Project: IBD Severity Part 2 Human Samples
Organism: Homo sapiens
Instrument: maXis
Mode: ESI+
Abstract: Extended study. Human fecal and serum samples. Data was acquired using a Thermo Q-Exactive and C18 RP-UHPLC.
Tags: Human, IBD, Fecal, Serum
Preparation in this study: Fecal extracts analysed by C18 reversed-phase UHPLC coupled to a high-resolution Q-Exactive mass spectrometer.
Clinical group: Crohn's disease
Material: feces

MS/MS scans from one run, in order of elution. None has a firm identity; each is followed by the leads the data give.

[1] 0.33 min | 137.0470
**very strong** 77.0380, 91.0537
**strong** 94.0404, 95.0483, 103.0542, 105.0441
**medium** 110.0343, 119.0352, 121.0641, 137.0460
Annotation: Composition C5H5N4O+; not identified further. Much of the strong signal is not assigned to this ion.

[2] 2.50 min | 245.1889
**very strong** 86.0960 [C5H12N+]
**strong** 69.0694 [C5H9+]
**medium** 84.0797 [C5H10N+], 84.9572, 87.0982, 110.0722
Annotation: [M+H]+ of C12H24N2O3; a weak lead is Leucylleucine, CC(C)CC(N)C(=O)NC(CC(C)C)C(=O)O or something close to it. Likely class: Carboxylic acids and derivatives.
Candidates for C12H24N2O3 [M+H]+, with the chance of each: 0.11 Leucylleucine, CC(C)CC(N)C(=O)NC(CC(C)C)C(=O)O; 0.06 Isoleucylisoleucine, CCC(C)C(N)C(=O)NC(C(=O)O)C(C)CC; 0.06 H-Leu-Ile-OH, CCC(C)C(NC(=O)C(N)CC(C)C)C(=O)O; 0.03 H-Ile-Leu-OH, CCC(C)C(N)C(=O)NC(CC(C)C)C(=O)O; 0.74 none of these

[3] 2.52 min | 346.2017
**very strong** 72.0799 [C4H10N+], 86.0958 [C5H12N+], 142.0862 [C7H12NO2+], 187.1075 [C8H15N2O3+]
**strong** 88.0384 [C3H6NO2+], 127.0870 [C6H11N2O+]
**medium** 82.0661 [C5H8N+], 84.0801 [C5H10N+], 98.0230 [C4H4NO2+], 152.0686 [C8H10NO2+]
Annotation: Likely formula C15H27N3O6 ([M+H]+, ion C15H28N3O6+). This scan alone may not settle the call.
Candidates for C15H27N3O6 [M+H]+, with the chance of each: 0.16 Asp-Val-Leu, CC(C)CC(NC(=O)C(NC(=O)C(N)CC(=O)O)C(C)C)C(=O)O; 0.07 Asp-Val-Ile, CCC(C)C(NC(=O)C(NC(=O)C(N)CC(=O)O)C(C)C)C(=O)O; 0.77 none of these

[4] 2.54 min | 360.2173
**very strong** 86.0959 [C5H12N+]
**strong** 84.0434 [C4H6NO+], 84.0800 [C5H10N+], 102.0549 [C4H8NO2+], 197.1259 [C10H17N2O2+], 215.1399
**medium** 70.0646 [C4H8N+], 120.0807 [C8H10N+], 129.0638 [C5H9N2O2+], 129.1003 [C6H13N2O+]
Annotation: [M+H]+ of C16H29N3O6; a weak lead is Glu-Ile-Val, CCC(C)C(NC(=O)C(N)CCC(=O)O)C(=O)NC(C(=O)O)C(C)C or something close to it.
Candidates for C16H29N3O6 [M+H]+, with the chance of each: 0.33 Glu-Ile-Val, CCC(C)C(NC(=O)C(N)CCC(=O)O)C(=O)NC(C(=O)O)C(C)C; 0.09 Glu-Leu-Val, CC(C)CC(NC(=O)C(N)CCC(=O)O)C(=O)NC(C(=O)O)C(C)C; 0.58 none of these

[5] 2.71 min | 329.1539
**very strong** 136.0756 [C8H10NO+]
**strong** 86.0955 [C5H12N+], 91.0539 [C7H7+], 119.0488 [C8H7O+], 120.0792 [C8H10N+]
**medium** 70.0660 [C4H8N+], 72.0805 [C4H10N+], 118.0654 [C8H8N+], 129.1013 [C6H13N2O+], 137.0777
Annotation: Best ion formula, uncertain: C15H25N2O4S+.

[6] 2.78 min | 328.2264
**very strong** 215.1399
**strong** 70.0642 [C4H8N+], 86.0966 [C5H12N+], 234.1458
**medium** 72.0804 [C4H10N+], 84.0801 [C5H10N+], 129.1013 [C6H13N2O+], 147.1122 [C6H15N2O2+], 185.1633 [C10H21N2O+], 216.1387 [C14H18NO+]
Annotation: Best ion formula, uncertain: C16H30N3O4+.
Candidates for C16H29N3O4 [M+H]+, with the chance of each: 0.34 Ile-Pro-Val, CCC(C)C(N)C(=O)N1CCCC1C(=O)NC(C(=O)O)C(C)C; 0.66 none of these

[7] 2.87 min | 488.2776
**very strong** 84.0439 [C4H6NO+], 183.1122 [C9H15N2O2+], 197.1286 [C10H17N2O2+], 201.1235 [C9H17N2O3+], 242.1494 [C11H20N3O3+], 243.1334 [C11H19N2O4+]
**strong** 86.0954 [C5H12N+], 101.0705 [C4H9N2O+], 132.1015 [C6H14NO2+], 211.1083
Annotation: Likely formula C21H37N5O8 ([M+H]+, ion C21H38N5O8+). This scan alone may not settle the call.

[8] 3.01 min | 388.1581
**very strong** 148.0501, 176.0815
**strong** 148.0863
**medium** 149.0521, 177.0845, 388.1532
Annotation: Tentatively 4'-hydroxytrazodone, O=c1n(CCCN2CCN(c3ccc(O)c(Cl)c3)CC2)nc2ccccn12 (C19H22ClN5O2, [M+H]+). Likely class: Diazinanes.
Candidates for C19H22ClN5O2 [M+H]+, with the chance of each: 0.63 4'-hydroxytrazodone, O=c1n(CCCN2CCN(c3ccc(O)c(Cl)c3)CC2)nc2ccccn12; 0.04 O=c1n(CCC[N+]2([O-])CCN(c3cccc(Cl)c3)CC2)nc2ccccn12; 0.33 none of these

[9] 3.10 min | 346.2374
**very strong** 86.0958 [C5H12N+]
**medium** 74.0585 [C3H8NO+], 87.0980, 129.1011 [C6H13N2O+], 132.1002 [C6H14NO2+], 142.1237 [C8H16NO+], 152.1045 [C9H14NO+], 187.1451, 231.1658
Annotation: Likely formula C16H31N3O5 ([M+H]+, ion C16H32N3O5+). This scan alone may not settle the call.

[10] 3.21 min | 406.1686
**very strong** 210.0873
**strong** 86.0966 [C5H12N+], 182.0566, 211.0927, 406.1650 [C19H25ClN5O3+ (precursor)]
**medium** 84.0803 [C5H10N+], 120.0790 [C8H10N+], 183.0594, 192.0735 [C9H10N3O2+], 231.1152
Annotation: Best ion formula, uncertain: C19H25ClN5O3+.

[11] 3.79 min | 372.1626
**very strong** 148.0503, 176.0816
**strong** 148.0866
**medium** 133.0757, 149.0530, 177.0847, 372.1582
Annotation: Tentatively Trazodone, O=c1n(CCCN2CCN(c3cccc(Cl)c3)CC2)nc2ccccn12 (C19H22ClN5O, [M+H]+).
Candidates for C19H22ClN5O [M+H]+, with the chance of each: 0.56 Trazodone, O=c1n(CCCN2CCN(c3cccc(Cl)c3)CC2)nc2ccccn12; 0.09 O=c1n(CCCN2CCN(c3ccc(Cl)cc3)CC2)nc2ccccn12; 0.04 O=c1n(CCCN2CCN(c3ccccc3Cl)CC2)nc2ccccn12; 0.31 none of these

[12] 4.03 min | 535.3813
**very strong** 535.3746 [C30H51N2O6+ (precursor)]
**strong** 147.1107 [C6H15N2O2+], 517.3661 [C30H49N2O5+ (loss of H2O)], 518.3644
**medium** 84.0826, 129.1007 [C6H13N2O+], 130.0855 [C6H12NO2+], 306.0683, 335.2363, 519.3663
Annotation: Likely formula C30H50N2O6 ([M+H]+, ion C30H51N2O6+). Likely class: Steroids and steroid derivatives. This scan alone may not settle the call.
Candidates for C30H50N2O6 [M+H]+, with the chance of each: 0.08 CC(CCC(=O)NC(CCCCN)C(=O)O)C1CCC2C3C(=O)C(O)C4CC(O)CCC4(C)C3CCC12C (in silico); 0.04 CC(CCC(=O)NC(CCCCN)C(=O)O)C1CCC2C3C(O)CC4CC(O)CCC4(C)C3CC(=O)C12C (in silico); 0.88 none of these

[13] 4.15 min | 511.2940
**very strong** 511.2891 [C26H40N4NaO5+ (precursor)]
**strong** 335.2358
**medium** 120.0798 [C8H10N+], 126.0202, 183.1148, 249.1644, 253.1657, 281.1873, 293.1069 [C12H18N2NaO5+], 413.2882
Annotation: Best ion formula, uncertain: C26H40N4NaO5+. Another ion of the same compound would help confirm this.

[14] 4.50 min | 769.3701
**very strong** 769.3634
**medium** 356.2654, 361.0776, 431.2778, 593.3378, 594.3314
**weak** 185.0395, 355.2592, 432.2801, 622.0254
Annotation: Likely formula C36H58O16 ([M+Na]+, ion C36H58NaO16+). Likely class: Steroids and steroid derivatives. This scan alone may not settle the call.

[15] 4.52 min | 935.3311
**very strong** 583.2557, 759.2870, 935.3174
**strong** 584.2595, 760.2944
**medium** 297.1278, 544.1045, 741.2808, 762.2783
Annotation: Best ion formula, uncertain: C45H51N4O18+.

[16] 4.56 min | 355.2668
**very strong** 105.0696 [C8H9+], 107.0850 [C8H11+], 119.0850 [C9H11+], 133.1006 [C10H13+], 145.1021 [C11H13+], 147.1161 [C11H15+], 159.1168 [C12H15+], 213.1637 [C16H21+], 355.2633 [C24H35O2+ (precursor)]
**strong** 131.0844 [C10H11+]
Annotation: Likely formula C24H38O4 ([M+H-2H2O]+, ion C24H35O2+).

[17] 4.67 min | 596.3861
**very strong** 138.0555 [C7H8NO2+], 168.0657 [C8H10NO3+], 186.0766 [C8H12NO4+], 204.0853 [C8H14NO5+]
**strong** 126.0522, 144.0645 [C6H10NO3+], 161.1338, 355.2657
**medium** 109.1029, 511.1933
Annotation: [M+H]+ of C32H53NO9; a weak lead is CC(=O)NC1C(OC2CC3C4CCC(C(C)CCC(=O)O)C4(C)CCC3C3(C)CCC(O)CC23)OC(CO)C(O)C1O or something close to it. Likely class: Steroids and steroid derivatives. This scan alone may not settle the call.
Candidates for C32H53NO9 [M+H]+, with the chance of each: 0.09 CC(=O)NC1C(OC2CC3C4CCC(C(C)CCC(=O)O)C4(C)CCC3C3(C)CCC(O)CC23)OC(CO)C(O)C1O; 0.07 CC(=O)NC1C(OC2CCC3(C)C(C2)CC(O)C2C3CCC3(C)C(C(C)CCC(=O)O)CCC23)OC(CO)C(O)C1O; 0.04 CC(=O)NC1C(OC2CC3CC(O)CCC3(C)C3CCC4(C)C(C(C)CCC(=O)O)CCC4C23)OC(CO)C(O)C1O; 0.04 CC(=O)NC1C(OC2CCC3(C)C(CCC4C3CC(O)C3(C)C(C(C)CCC(=O)O)CCC43)C2)OC(CO)C(O)C1O; 0.03 CC(=O)NC1C(OC2CCC3(C)C(C2)C(O)CC2C4CCC(C(C)CCC(=O)O)C4(C)CCC23)OC(CO)C(O)C1O; 0.73 none of these

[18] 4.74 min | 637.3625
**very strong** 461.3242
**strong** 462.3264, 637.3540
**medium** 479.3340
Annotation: Likely formula C32H54O11 ([M+Na]+, ion C32H54NaO11+). Likely class: Steroids and steroid derivatives. Another ion of the same compound would help confirm this.

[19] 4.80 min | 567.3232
**very strong** 355.2633 [C24H35O2+]
**strong** 356.2670, 516.3102
**medium** 213.1634 [C16H21+], 245.1521 [C16H21O2+], 337.2534, 393.2780, 514.3026, 531.2970 [C30H43O8+ (loss of 2 H2O)], 534.3268
Annotation: Best ion formula, uncertain: C30H47O10+. Another ion of the same compound would help confirm this.

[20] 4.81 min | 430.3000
**very strong** 355.2613 [C24H35O2+ (loss of C2H5NO2)], 411.2204, 430.2936 [C26H40NO4+ (precursor)]
**strong** 107.0848 [C8H11+], 121.0998 [C9H13+], 145.1017 [C11H13+], 199.1489 [C15H19+], 337.2490 [C24H33O+ (loss of C2H7NO3)], 356.2646, 393.2101
Annotation: Composition C26H40NO4+; not identified further. Likely class: Steroids and steroid derivatives. This scan alone may not settle the call.

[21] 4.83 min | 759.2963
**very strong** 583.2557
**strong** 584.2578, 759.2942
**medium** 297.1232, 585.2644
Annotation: Likely formula C39H42N4O12 ([M+H]+, ion C39H43N4O12+). This scan alone may not settle the call.

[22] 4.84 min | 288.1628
**very strong** 115.0539 [C9H7+], 137.0594 [C8H9O2+], 203.0695 [C12H11O3+ (loss of C5H11N)]
**strong** 132.0561, 143.0487 [C10H7O+], 160.0519, 161.0590 [C10H9O2+], 171.0447 [C11H7O2+], 175.0750 [C11H11O2+], 188.0469
Annotation: Best ion formula, uncertain: C17H22NO3+.

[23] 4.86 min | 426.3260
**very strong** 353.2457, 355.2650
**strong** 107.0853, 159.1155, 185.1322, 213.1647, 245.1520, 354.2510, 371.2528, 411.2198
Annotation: Composition C24H44NO5+; not identified further.

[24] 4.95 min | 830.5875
**very strong** 429.2612 [C26H37O5+]
**medium** 336.2432, 353.2450 [C24H33O2+], 371.2527 [C24H35O3+], 389.2671 [C24H37O4+], 407.2807, 424.3069 [C24H42NO5+], 430.2634, 447.2723 [C26H39O6+]
Annotation: Best ion formula, uncertain: C48H80NO10+. Another ion of the same compound would help confirm this.

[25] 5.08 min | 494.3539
**very strong** 319.2420, 337.2537 [C17H37O6+], 440.3146 [C28H42NO3+ (loss of 3 H2O)]
**strong** 104.0714 [C4H10NO2+], 209.1309 [C16H17+], 213.1656, 227.1428 [C16H19O+], 320.2471, 338.2564, 441.3196
Annotation: [M+H]+ of C28H47NO6; a weak lead is CCOC(=O)CNC(=O)CCC(C)C1CCC2C3C(O)CC4CC(O)CCC4(C)C3CC(O)C12C or something close to it.
Candidates for C28H47NO6 [M+H]+, with the chance of each: 0.31 CCOC(=O)CNC(=O)CCC(C)C1CCC2C3C(O)CC4CC(O)CCC4(C)C3CC(O)C12C; 0.69 none of these

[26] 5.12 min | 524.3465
**very strong** 122.0267 [C3H8NO2S+]
**strong** 145.0679 [C7H13OS+], 187.1499 [C11H23S+], 201.1637, 349.2878, 350.2905, 367.3008, 399.2730 [C26H39OS+], 488.3185 [C29H46NO3S+ (loss of 2 H2O)], 506.3300 [C29H48NO4S+ (loss of H2O)]
Annotation: Likely formula C29H49NO5S ([M+H]+, ion C29H50NO5S+).

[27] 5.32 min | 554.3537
**very strong** 120.0806 [C8H10N+], 166.0866 [C9H12NO2+], 335.2372
**strong** 209.1320 [C16H17+], 227.1439 [C16H19O+], 317.2256 [C24H29+], 336.2439, 353.2474 [C24H33O2+], 500.3204, 536.3392 [C33H46NO5+ (loss of H2O)]
Annotation: Likely formula C33H47NO6 ([M+H]+, ion C33H48NO6+). Likely class: Steroids and steroid derivatives.
Candidates for C33H47NO6 [M+H]+, with the chance of each: 0.20 CC(CCC(=O)NC(Cc1ccccc1)C(=O)O)C1CCC2C3C(=O)CC4CC(O)CCC4(C)C3CC(O)C12C (in silico); 0.80 none of these

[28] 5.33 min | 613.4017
**very strong** 383.3313 [C27H43O+], 401.3423 [C27H45O2+]
**strong** 201.1646 [C15H21+], 215.1800 [C16H23+], 365.3197, 384.3337, 402.3456
**medium** 141.0185 [C6H5O4+], 175.1465 [C13H19+], 203.1822
Annotation: Likely formula C33H56O10 ([M+H]+, ion C33H57O10+). Likely class: Steroids and steroid derivatives.

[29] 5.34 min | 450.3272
**very strong** 339.2688 [C24H35O+], 399.3260, 413.3073, 414.3049
**strong** 147.1162 [C11H15+], 159.1165 [C12H15+], 201.1635 [C15H21+], 213.1646 [C16H21+], 215.1813, 321.2597
Annotation: Composition C26H44NO5+; not identified further. Likely class: Steroids and steroid derivatives.

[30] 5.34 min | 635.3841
**very strong** 459.3444, 635.3760 [C33H56NaO10+ (precursor)]
**strong** 460.3468
**medium** 126.0557, 138.0546, 186.0745, 199.0227 [C8H7O6+], 204.0865, 217.0332, 441.3355
Annotation: Likely formula C33H56O10 ([M+Na]+, ion C33H56NaO10+). Likely class: Steroids and steroid derivatives. This scan alone may not settle the call.
Candidates for C33H56O10 [M+Na]+, with the chance of each: 0.14 cholestane-3,7,12,25-tetrol-3-glucuronide, CC(CCCC(C)(C)O)C1CCC2C3C(O)CC4CC(OC5OC(C(=O)O)C(O)C(O)C5O)CCC4(C)C3CC(O)C12C; 0.03 CC(C)CC(CC(C)C1CCC2C3C(O)CC4CC(O)CCC4(C)C3CC(O)C12C)OC1OC(C(=O)O)C(O)C(O)C1O; 0.83 none of these

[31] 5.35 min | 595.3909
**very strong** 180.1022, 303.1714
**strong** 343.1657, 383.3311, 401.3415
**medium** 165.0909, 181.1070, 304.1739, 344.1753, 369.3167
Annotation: Best ion formula, uncertain: C33H55O9+. Another ion of the same compound would help confirm this. Much of the strong signal is not assigned to this ion.

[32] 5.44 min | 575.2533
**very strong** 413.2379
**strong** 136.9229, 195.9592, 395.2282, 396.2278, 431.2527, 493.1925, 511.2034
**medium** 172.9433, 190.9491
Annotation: Best ion formula, uncertain: C34H36N2NaO5+. Another ion of the same compound would help confirm this.

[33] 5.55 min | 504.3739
**very strong** 379.2990 [C27H39O+], 454.3318 [C29H44NO3+ (loss of CH6O2)]
**strong** 145.1017 [C11H13+], 213.1651 [C16H21+], 227.1809 [C17H23+], 253.1956 [C19H25+], 255.2106 [C19H27+], 281.2265 [C21H29+], 455.3378
**medium** 201.1632 [C15H21+]
Annotation: Best ion formula, uncertain: C30H50NO5+.

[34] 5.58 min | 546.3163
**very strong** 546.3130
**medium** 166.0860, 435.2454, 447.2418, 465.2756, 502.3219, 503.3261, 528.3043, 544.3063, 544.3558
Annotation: Best ion formula, uncertain: C29H49KNO6+. Another ion of the same compound would help confirm this.
